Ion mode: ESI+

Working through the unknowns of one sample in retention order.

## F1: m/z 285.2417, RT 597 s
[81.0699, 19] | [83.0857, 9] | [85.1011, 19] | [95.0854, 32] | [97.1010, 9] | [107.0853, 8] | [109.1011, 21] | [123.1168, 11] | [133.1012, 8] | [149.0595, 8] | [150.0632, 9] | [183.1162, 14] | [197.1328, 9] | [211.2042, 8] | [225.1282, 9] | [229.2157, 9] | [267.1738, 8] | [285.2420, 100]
Low-mass fragments fit 123.1168 C9H15+, 109.1011 C8H13+, 97.1010 C7H13+, 95.0854 C7H11+, 85.1011 C6H13+, 83.0857 C6H11+, 81.0699 C6H9+.

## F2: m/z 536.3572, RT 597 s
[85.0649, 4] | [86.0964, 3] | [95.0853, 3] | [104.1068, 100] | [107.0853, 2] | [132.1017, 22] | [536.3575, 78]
Low-mass fragments fit 132.1017 C6H14NO2+, 104.1068 C5H14NO+.

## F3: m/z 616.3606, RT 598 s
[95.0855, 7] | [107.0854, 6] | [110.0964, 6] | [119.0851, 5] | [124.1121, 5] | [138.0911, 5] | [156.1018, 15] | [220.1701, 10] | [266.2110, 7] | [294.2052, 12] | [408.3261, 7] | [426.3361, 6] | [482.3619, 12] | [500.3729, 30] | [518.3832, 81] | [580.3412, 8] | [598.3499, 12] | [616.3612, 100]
Low-mass fragments fit 156.1018 C8H14NO2+, 138.0911 C8H12NO+, 124.1121 C8H14N+, 119.0851 C9H11+, 110.0964 C7H12N+, 107.0854 C8H11+, 95.0855 C7H11+.

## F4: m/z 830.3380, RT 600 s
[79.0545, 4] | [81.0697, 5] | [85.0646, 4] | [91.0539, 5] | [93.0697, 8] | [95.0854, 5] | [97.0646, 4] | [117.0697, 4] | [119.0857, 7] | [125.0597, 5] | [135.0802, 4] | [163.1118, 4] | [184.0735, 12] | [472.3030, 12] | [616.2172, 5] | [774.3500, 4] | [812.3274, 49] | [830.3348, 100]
Low-mass fragments fit 163.1118 C11H15O+, 135.0802 C9H11O+, 125.0597 C7H9O2+, 119.0857 C9H11+, 117.0697 C9H9+, 97.0646 C6H9O+, 95.0854 C7H11+, 93.0697 C7H9+, 91.0539 C7H7+, 85.0646 C5H9O+, 81.0697 C6H9+, 79.0545 C6H7+.

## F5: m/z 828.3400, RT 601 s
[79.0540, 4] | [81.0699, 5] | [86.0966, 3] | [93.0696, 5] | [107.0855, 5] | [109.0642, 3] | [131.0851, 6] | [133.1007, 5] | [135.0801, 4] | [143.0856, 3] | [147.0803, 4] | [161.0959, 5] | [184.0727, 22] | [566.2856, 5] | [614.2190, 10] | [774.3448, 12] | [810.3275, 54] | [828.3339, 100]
Low-mass fragments fit 143.0856 C11H11+, 135.0801 C9H11O+, 131.0851 C10H11+, 107.0855 C8H11+, 93.0696 C7H9+, 86.0966 C5H12N+, 81.0699 C6H9+, 79.0540 C6H7+.

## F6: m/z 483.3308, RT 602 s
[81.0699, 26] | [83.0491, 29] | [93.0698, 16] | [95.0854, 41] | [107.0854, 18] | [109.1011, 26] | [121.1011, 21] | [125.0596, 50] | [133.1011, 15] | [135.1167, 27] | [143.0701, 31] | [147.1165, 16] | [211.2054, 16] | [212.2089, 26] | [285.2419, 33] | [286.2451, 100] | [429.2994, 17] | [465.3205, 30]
Low-mass fragments fit 147.1165 C11H15+, 143.0701 C7H11O3+, 135.1167 C10H15+, 125.0596 C7H9O2+, 121.1011 C9H13+, 109.1011 C8H13+, 107.0854 C8H11+, 95.0854 C7H11+, 93.0698 C7H9+, 83.0491 C5H7O+, 81.0699 C6H9+.

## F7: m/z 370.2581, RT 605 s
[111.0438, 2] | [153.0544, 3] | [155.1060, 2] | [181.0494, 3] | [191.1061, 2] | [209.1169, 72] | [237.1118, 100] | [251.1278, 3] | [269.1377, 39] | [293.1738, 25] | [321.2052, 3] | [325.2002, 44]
Unknown.

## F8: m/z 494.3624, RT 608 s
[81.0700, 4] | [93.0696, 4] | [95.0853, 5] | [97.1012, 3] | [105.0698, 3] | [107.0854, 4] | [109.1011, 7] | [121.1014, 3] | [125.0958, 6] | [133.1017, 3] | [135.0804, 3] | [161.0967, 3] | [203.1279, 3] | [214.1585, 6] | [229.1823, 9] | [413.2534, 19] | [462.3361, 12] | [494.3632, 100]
Low-mass fragments fit 135.0804 C9H11O+, 125.0958 C8H13O+, 121.1014 C9H13+, 109.1011 C8H13+, 107.0854 C8H11+, 105.0698 C8H9+, 97.1012 C7H13+, 95.0853 C7H11+, 93.0696 C7H9+, 81.0700 C6H9+.

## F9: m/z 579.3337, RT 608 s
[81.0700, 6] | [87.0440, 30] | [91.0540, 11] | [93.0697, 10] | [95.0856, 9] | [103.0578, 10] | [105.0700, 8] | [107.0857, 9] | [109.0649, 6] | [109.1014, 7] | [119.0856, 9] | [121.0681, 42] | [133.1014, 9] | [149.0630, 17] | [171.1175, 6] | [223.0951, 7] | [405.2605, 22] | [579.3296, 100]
Low-mass fragments fit 119.0856 C9H11+, 109.1014 C8H13+, 109.0649 C7H9O+, 107.0857 C8H11+, 105.0700 C8H9+, 95.0856 C7H11+, 93.0697 C7H9+, 91.0540 C7H7+, 87.0440 C4H7O2+, 81.0700 C6H9+.

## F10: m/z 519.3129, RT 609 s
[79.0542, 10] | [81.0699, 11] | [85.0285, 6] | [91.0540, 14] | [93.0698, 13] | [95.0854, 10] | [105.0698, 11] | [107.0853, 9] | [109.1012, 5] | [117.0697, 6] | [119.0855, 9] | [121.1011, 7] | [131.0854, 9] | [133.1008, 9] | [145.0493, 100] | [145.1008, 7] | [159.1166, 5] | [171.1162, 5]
Low-mass fragments fit 145.0493 C6H9O4+, 131.0854 C10H11+, 121.1011 C9H13+, 119.0855 C9H11+, 117.0697 C9H9+, 109.1012 C8H13+, 107.0853 C8H11+, 105.0698 C8H9+, 95.0854 C7H11+, 93.0698 C7H9+, 91.0540 C7H7+, 85.0285 C4H5O2+, 81.0699 C6H9+, 79.0542 C6H7+.

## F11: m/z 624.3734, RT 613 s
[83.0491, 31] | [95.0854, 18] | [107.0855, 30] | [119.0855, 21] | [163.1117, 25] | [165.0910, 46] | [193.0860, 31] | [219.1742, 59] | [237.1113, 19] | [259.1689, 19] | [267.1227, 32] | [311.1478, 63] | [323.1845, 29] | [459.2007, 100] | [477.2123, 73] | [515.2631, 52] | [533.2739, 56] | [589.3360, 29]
Low-mass fragments fit 165.0910 C10H13O2+, 163.1117 C11H15O+, 119.0855 C9H11+, 107.0855 C8H11+, 95.0854 C7H11+, 83.0491 C5H7O+.

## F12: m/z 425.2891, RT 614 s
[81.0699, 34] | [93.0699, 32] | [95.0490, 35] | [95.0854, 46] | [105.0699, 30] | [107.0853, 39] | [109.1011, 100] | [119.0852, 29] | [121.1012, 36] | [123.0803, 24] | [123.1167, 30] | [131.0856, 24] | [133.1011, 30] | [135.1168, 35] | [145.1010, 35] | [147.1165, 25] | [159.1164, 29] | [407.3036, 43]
Low-mass fragments fit 159.1164 C12H15+, 147.1165 C11H15+, 135.1168 C10H15+, 131.0856 C10H11+, 123.1167 C9H15+, 123.0803 C8H11O+, 121.1012 C9H13+, 119.0852 C9H11+, 109.1011 C8H13+, 107.0853 C8H11+, 105.0699 C8H9+, 95.0854 C7H11+, 95.0490 C6H7O+, 93.0699 C7H9+, 81.0699 C6H9+.

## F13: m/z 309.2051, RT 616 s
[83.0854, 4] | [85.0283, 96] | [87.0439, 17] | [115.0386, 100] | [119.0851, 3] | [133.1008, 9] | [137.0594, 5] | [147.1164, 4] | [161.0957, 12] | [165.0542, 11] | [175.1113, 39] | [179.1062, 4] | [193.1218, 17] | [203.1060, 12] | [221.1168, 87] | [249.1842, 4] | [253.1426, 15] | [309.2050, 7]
Low-mass fragments fit 115.0386 C5H7O3+, 87.0439 C4H7O2+, 85.0283 C4H5O2+.

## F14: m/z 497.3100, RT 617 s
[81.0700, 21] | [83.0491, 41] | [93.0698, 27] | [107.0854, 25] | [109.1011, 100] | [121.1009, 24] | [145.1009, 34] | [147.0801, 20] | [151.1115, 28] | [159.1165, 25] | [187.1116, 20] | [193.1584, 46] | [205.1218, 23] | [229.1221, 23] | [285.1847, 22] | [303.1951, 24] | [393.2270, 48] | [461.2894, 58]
Low-mass fragments fit 159.1165 C12H15+, 151.1115 C10H15O+, 121.1009 C9H13+, 109.1011 C8H13+, 107.0854 C8H11+, 93.0698 C7H9+, 83.0491 C5H7O+, 81.0700 C6H9+.

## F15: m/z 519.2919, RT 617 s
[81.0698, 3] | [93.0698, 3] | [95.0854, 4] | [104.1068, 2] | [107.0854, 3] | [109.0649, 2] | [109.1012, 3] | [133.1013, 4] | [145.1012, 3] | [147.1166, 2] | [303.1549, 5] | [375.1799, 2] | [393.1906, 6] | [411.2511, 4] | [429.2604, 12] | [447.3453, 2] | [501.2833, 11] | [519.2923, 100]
Low-mass fragments fit 147.1166 C11H15+, 109.1012 C8H13+, 109.0649 C7H9O+, 107.0854 C8H11+, 104.1068 C5H14NO+, 95.0854 C7H11+, 93.0698 C7H9+, 81.0698 C6H9+.

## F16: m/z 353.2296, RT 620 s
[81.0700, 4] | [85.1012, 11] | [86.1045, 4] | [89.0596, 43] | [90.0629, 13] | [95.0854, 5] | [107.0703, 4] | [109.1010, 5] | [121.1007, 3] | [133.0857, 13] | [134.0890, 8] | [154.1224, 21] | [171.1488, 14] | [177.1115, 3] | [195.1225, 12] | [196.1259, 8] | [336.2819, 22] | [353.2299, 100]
Low-mass fragments fit 171.1488 C9H19N2O+, 154.1224 C9H16NO+, 121.1007 C9H13+, 109.1010 C8H13+, 107.0703 C4H11O3+, 95.0854 C7H11+, 89.0596 C4H9O2+, 85.1012 C6H13+, 81.0700 C6H9+.

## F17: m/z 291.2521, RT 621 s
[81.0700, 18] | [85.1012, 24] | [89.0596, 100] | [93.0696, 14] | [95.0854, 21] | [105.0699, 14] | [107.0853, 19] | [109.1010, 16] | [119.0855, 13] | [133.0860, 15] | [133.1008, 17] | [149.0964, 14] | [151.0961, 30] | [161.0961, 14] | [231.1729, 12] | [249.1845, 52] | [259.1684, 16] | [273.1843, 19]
Low-mass fragments fit 89.0596 C4H9O2+, 85.1012 C6H13+, 81.0700 C6H9+.

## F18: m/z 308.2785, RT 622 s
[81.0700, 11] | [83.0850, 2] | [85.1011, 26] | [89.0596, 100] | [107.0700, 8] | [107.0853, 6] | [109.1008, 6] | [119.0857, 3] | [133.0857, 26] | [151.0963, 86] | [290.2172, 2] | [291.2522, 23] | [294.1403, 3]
Low-mass fragments fit 151.0963 C6H15O4+, 107.0853 C8H11+, 107.0700 C4H11O3+, 89.0596 C4H9O2+, 85.1011 C6H13+, 81.0700 C6H9+.

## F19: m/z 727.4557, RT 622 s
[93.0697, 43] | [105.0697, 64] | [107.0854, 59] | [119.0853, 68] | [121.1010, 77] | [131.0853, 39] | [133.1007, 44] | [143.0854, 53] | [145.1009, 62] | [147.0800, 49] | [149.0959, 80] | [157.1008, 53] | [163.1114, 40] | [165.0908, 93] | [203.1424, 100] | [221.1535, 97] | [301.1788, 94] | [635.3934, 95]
Low-mass fragments fit 163.1114 C11H15O+, 157.1008 C12H13+, 149.0959 C10H13O+, 143.0854 C11H11+, 131.0853 C10H11+, 121.1010 C9H13+, 119.0853 C9H11+, 107.0854 C8H11+, 105.0697 C8H9+, 93.0697 C7H9+.

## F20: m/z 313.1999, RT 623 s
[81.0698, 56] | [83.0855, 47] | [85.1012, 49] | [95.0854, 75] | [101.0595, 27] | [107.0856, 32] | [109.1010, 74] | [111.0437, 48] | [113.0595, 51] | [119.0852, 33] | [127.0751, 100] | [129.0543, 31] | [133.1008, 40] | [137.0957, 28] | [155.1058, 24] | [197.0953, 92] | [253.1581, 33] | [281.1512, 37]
Low-mass fragments fit 137.0957 C9H13O+, 129.0543 C6H9O3+, 127.0751 C7H11O2+, 119.0852 C9H11+, 113.0595 C6H9O2+, 111.0437 C6H7O2+, 109.1010 C8H13+, 107.0856 C8H11+, 101.0595 C5H9O2+, 95.0854 C7H11+, 85.1012 C6H13+, 83.0855 C6H11+, 81.0698 C6H9+.

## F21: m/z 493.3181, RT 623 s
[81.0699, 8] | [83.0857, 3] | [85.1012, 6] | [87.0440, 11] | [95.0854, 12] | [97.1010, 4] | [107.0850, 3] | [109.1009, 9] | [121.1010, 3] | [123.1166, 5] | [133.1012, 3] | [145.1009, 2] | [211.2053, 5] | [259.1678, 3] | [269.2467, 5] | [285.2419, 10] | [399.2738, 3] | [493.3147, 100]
Low-mass fragments fit 123.1166 C9H15+, 121.1010 C9H13+, 109.1009 C8H13+, 107.0850 C8H11+, 97.1010 C7H13+, 95.0854 C7H11+, 87.0440 C4H7O2+, 85.1012 C6H13+, 83.0857 C6H11+, 81.0699 C6H9+.

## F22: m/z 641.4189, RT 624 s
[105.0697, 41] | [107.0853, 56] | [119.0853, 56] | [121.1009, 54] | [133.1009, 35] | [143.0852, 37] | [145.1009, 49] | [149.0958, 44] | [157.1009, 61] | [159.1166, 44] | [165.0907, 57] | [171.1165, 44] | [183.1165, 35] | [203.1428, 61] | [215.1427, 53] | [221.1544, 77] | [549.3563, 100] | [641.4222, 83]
Low-mass fragments fit 171.1165 C13H15+, 159.1166 C12H15+, 157.1009 C12H13+, 149.0958 C10H13O+, 143.0852 C11H11+, 121.1009 C9H13+, 119.0853 C9H11+, 107.0853 C8H11+, 105.0697 C8H9+.

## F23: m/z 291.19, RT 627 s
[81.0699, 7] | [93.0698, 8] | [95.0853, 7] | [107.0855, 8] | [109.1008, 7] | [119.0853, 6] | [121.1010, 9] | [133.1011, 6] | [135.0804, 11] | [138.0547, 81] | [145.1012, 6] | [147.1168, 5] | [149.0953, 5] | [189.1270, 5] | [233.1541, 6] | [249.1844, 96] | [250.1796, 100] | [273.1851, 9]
Low-mass fragments fit 147.1168 C11H15+, 121.1010 C9H13+, 119.0853 C9H11+, 109.1008 C8H13+, 107.0855 C8H11+, 95.0853 C7H11+, 93.0698 C7H9+, 81.0699 C6H9+.

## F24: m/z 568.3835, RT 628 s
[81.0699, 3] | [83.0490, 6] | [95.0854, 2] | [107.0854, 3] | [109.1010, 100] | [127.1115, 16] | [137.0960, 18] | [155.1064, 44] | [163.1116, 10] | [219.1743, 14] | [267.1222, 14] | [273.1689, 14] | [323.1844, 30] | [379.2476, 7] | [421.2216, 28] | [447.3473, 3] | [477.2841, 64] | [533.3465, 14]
Low-mass fragments fit 163.1116 C11H15O+, 155.1064 C9H15O2+, 137.0960 C9H13O+, 127.1115 C8H15O+, 109.1010 C8H13+, 83.0490 C5H7O+.

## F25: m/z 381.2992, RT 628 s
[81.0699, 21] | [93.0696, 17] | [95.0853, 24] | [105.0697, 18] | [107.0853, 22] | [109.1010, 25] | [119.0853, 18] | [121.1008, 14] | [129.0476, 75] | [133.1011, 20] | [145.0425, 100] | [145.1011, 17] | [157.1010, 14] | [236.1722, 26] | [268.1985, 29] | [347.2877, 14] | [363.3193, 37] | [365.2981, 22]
Low-mass fragments fit 157.1010 C12H13+, 121.1008 C9H13+, 119.0853 C9H11+, 109.1010 C8H13+, 107.0853 C8H11+, 105.0697 C8H9+, 95.0853 C7H11+, 93.0696 C7H9+, 81.0699 C6H9+.
